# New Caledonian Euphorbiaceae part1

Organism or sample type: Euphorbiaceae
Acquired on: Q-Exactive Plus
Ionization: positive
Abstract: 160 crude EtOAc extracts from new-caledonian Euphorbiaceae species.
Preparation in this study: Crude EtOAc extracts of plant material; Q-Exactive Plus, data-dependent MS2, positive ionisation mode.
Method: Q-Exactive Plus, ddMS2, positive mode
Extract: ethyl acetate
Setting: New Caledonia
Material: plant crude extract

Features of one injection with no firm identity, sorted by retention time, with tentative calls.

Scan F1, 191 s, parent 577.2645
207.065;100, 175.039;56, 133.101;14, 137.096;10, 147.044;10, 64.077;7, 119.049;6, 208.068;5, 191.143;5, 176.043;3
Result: Low-mass fragments fit 137.096 C9H13O+, 119.049 C8H7O+.

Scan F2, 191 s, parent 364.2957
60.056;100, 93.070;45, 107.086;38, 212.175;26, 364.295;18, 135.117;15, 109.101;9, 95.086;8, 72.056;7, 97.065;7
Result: Low-mass fragments fit 109.101 C8H13+, 107.086 C8H11+, 97.065 C6H9O+, 95.086 C7H11+, 93.070 C7H9+, 72.056 C2H6N3+.

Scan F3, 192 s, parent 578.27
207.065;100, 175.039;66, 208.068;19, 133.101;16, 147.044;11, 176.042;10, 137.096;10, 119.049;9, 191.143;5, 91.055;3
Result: Tentative composition C30H41O11+. What was isolated is the M+1 isotope of that ion.

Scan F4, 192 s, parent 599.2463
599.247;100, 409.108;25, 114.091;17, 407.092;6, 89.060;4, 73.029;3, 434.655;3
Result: Low-mass fragments fit 114.091 C6H12NO+, 89.060 C4H9O2+. Commonly read as 89.060 (polyethylene glycol unit), though other structures fit.

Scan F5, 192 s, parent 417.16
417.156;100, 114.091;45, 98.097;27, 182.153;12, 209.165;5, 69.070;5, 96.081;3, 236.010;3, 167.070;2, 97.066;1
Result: Low-mass fragments fit 114.091 C6H12NO+, 98.097 C6H12N+, 96.081 C6H10N+, 69.070 C5H9+.

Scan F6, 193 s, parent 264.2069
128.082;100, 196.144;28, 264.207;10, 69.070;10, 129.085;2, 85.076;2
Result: Low-mass fragments fit 128.082 C5H10N3O+, 69.070 C5H9+.

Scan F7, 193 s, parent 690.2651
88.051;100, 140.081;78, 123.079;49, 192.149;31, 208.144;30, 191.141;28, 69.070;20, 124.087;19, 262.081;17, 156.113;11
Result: Low-mass fragments fit 156.113 C7H14N3O+, 124.087 C6H10N3+, 69.070 C5H9+.

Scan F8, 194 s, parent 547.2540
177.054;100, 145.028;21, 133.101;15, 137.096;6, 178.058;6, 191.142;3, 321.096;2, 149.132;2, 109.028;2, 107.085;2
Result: Low-mass fragments fit 137.096 C9H13O+.

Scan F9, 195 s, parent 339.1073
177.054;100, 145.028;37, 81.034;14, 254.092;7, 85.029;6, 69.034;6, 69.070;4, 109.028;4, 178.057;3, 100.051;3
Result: Low-mass fragments fit 85.029 C4H5O2+, 81.034 C5H5O+, 69.034 C4H5O+.

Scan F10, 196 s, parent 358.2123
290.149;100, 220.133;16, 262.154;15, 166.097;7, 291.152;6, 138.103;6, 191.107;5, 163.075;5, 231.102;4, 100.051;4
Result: Low-mass fragments fit 166.097 C8H12N3O+, 138.103 C7H12N3+.

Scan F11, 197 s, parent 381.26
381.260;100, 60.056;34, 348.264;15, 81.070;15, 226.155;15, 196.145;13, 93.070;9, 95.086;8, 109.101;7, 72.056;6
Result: Low-mass fragments fit 109.101 C8H13+, 95.086 C7H11+, 93.070 C7H9+, 81.070 C6H9+, 72.056 C2H6N3+.

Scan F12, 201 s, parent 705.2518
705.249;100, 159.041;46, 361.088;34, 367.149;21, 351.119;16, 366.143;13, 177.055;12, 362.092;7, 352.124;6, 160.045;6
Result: No confident match or formula.

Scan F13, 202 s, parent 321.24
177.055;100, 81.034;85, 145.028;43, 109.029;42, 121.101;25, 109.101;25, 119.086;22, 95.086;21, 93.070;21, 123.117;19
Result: Low-mass fragments fit 123.117 C9H15+, 119.086 C9H11+, 109.101 C8H13+, 109.029 C6H5O2+, 95.086 C7H11+, 93.070 C7H9+, 81.034 C5H5O+.

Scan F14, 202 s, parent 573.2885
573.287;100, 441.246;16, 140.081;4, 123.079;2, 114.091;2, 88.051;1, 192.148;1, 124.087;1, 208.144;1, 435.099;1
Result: Low-mass fragments fit 124.087 C6H10N3+, 114.091 C6H12NO+.

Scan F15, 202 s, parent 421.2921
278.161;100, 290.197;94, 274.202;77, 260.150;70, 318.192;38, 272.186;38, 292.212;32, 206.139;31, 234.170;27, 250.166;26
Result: Not annotated.

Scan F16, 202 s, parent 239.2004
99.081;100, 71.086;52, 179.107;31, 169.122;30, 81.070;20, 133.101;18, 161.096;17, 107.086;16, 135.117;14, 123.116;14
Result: Low-mass fragments fit 169.122 C10H17O2+, 123.116 C9H15+, 107.086 C8H11+, 99.081 C6H11O+, 81.070 C6H9+, 71.086 C5H11+.

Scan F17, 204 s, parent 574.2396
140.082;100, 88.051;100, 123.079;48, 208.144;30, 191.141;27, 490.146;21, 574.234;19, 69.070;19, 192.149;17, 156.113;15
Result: Low-mass fragments fit 140.082 C6H10N3O+, 69.070 C5H9+.

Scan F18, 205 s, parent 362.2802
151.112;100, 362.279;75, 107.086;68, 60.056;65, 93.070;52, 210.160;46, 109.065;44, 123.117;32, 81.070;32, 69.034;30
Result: Low-mass fragments fit 151.112 C10H15O+, 123.117 C9H15+, 109.065 C7H9O+, 107.086 C8H11+, 93.070 C7H9+, 81.070 C6H9+, 69.034 C4H5O+.

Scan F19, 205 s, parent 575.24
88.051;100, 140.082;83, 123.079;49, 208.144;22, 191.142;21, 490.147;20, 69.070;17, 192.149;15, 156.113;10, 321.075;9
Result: Low-mass fragments fit 156.113 C7H14N3O+, 140.082 C6H10N3O+, 69.070 C5H9+.

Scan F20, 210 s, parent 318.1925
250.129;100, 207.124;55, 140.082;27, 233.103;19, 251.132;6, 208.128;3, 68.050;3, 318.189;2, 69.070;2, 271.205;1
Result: Low-mass fragments fit 140.082 C6H10N3O+.

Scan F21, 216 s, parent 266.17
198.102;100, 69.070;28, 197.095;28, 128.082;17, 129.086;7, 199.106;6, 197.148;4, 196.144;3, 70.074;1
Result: Low-mass fragments fit 69.070 C5H9+.

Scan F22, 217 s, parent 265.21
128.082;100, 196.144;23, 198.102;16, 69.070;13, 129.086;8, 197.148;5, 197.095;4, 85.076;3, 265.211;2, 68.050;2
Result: No confident match or formula.

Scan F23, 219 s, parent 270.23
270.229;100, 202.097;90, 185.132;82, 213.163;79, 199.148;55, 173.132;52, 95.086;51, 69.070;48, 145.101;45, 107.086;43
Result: Low-mass fragments fit 69.070 C5H9+.

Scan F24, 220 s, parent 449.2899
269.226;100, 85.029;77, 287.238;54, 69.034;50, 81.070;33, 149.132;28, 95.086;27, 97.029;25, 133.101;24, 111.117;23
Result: Low-mass fragments fit 149.132 C11H17+, 111.117 C8H15+, 97.029 C5H5O2+, 95.086 C7H11+, 85.029 C4H5O2+, 81.070 C6H9+.

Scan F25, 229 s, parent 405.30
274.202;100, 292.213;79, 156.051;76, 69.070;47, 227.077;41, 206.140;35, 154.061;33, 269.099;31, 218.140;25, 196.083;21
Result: Low-mass fragments fit 154.061 C6H8N3O2+, 69.070 C5H9+.

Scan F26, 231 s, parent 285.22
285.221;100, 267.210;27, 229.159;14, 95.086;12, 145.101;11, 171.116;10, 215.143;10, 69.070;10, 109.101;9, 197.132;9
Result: Low-mass fragments fit 145.101 C11H13+, 109.101 C8H13+, 95.086 C7H11+, 69.070 C5H9+.

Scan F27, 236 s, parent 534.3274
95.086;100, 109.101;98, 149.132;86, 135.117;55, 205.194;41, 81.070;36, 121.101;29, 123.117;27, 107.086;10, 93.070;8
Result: Low-mass fragments fit 149.132 C11H17+, 123.117 C9H15+, 109.101 C8H13+, 107.086 C8H11+, 95.086 C7H11+, 93.070 C7H9+, 81.070 C6H9+.

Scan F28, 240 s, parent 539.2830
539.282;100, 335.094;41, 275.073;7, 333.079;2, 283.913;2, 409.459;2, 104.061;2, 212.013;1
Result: No annotation.

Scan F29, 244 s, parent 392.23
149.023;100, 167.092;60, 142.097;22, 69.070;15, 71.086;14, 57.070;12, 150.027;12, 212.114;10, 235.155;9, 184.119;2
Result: Low-mass fragments fit 167.092 C7H11N4O+, 149.023 C8H5O3+, 142.097 C6H12N3O+, 71.086 C5H11+, 69.070 C5H9+, 57.070 C4H9+. Commonly read as 149.023 (phthalate), though other structures fit.

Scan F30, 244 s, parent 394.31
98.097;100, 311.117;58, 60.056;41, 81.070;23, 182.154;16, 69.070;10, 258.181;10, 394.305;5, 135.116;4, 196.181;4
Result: Low-mass fragments fit 98.097 C6H12N+, 81.070 C6H9+, 69.070 C5H9+.
